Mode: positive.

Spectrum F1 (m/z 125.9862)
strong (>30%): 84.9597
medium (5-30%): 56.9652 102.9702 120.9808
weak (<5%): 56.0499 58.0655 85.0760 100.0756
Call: Reads as calcium adduct ion (CaC3H4NO2+). RT 4 s.

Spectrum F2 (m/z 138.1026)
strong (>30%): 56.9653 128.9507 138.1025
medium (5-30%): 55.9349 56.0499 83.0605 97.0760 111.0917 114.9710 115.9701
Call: Ion formula C7H12N3+; adduct and structure open. RT 4 s.

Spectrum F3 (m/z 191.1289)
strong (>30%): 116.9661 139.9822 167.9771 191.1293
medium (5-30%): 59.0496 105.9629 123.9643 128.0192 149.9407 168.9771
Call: Tentative composition C9H19O4+. This spectrum alone may not be enough to confirm it. Much of the strong signal is not assigned to this ion. RT 9 s.

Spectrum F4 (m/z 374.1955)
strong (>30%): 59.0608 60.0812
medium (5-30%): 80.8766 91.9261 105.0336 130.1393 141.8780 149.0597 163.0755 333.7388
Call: No confident match or formula. RT 11 s.

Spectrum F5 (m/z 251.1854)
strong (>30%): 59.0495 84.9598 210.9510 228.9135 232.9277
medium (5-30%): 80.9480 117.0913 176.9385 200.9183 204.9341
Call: Tentative composition C12H27O5+. This spectrum alone may not be enough to confirm it. Much of the strong signal is not assigned to this ion. RT 12 s.

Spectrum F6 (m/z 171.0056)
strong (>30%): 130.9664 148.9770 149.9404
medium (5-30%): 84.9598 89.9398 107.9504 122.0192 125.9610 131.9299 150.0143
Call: Likely inorganic or metal-containing ion. RT 13 s.

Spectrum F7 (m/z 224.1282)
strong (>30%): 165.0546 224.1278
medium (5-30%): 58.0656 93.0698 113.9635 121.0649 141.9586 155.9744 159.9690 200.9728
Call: Ion formula C12H18NO3+; adduct and structure open. RT 15 s.

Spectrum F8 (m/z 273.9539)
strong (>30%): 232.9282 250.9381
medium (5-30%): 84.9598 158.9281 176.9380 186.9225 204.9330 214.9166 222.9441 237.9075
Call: Likely inorganic or metal-containing ion. RT 22 s.

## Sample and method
Organism or sample type: Leptospira
Acquired on: Q Exactive
Preparation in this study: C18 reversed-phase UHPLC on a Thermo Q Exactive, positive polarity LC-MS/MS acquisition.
Method: C18 RP-UHPLC Q Exactive positive mode
